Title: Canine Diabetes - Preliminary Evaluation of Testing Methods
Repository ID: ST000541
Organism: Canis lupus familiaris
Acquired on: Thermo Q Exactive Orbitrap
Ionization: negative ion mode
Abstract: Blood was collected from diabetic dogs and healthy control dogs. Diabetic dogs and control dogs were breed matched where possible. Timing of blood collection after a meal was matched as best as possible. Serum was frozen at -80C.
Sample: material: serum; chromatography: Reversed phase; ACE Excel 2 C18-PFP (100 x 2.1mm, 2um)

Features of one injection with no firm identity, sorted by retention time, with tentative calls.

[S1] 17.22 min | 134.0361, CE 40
major [above 10% of base peak]: [56.9017; 65.0139 [C3HN2- loss of C3H3NO]; 65.9979 [C3NO- loss of C3H4N2]; 66.0091]
Assignment: C6H4N3O-; most likely C6H5N3O as [M-H]-. No structure assigned. The spectrum may be mixed.

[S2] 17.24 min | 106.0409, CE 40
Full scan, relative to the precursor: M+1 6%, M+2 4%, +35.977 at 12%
major [above 10% of base peak]: [65.0141 [C3HN2- loss of C2H3N]; 65.9980; 79.0298 [C4H3N2- loss of HCN]; 106.0412 [precursor]]
minor [below 10%]: [78.0219 [C4H2N2-•]; 79.0173 [C3HN3-•]]
Assignment: C5H4N3-; most likely C5H5N3 as [M-H]-. No structure assigned.

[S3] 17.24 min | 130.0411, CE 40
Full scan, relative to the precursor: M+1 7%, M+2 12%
major [above 10% of base peak]: [65.0140 [C3HN2- loss of C4H3N]; 77.0137 [C4HN2- loss of C3H3N]; 81.0673; 89.0143; 103.0176; 130.0410 [precursor]]
Assignment: C7H4N3-; most likely C7H5N3 as [M-H]-. No structure assigned.

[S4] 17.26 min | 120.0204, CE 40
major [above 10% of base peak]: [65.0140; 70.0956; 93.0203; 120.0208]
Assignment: The ion is C5H2N3O-. A better scan would help confirm this. The spectrum may be mixed.

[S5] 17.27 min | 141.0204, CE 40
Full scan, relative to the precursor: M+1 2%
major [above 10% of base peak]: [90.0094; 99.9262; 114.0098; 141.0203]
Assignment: The ion is C7HN4-. A better scan would help confirm this.

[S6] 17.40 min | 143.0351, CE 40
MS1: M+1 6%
major [above 10% of base peak]: [60.9481; 75.0533; 89.0851; 110.1336; 113.0247 [C5H5O3- loss of CH2O]; 143.0350 [precursor]]
Assignment: C6H7O4-; most likely C6H8O4 as [M-H]-. No structure assigned.
Structure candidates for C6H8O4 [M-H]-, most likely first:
  0.06 Pentenomycin I, O=C1C=CC(O)C1(O)CO
  0.03 CC1=C(O)C(=O)OC1CO (in silico)
  0.03 3-methyl-5-oxooxolane-3-carboxylic acid, CC1(C(=O)O)COC(=O)C1
  0.88 other

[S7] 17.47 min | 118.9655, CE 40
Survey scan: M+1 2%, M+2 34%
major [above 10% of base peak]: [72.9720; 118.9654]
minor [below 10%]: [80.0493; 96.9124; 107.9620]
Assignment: Reads as inorganic or metal-containing ion.
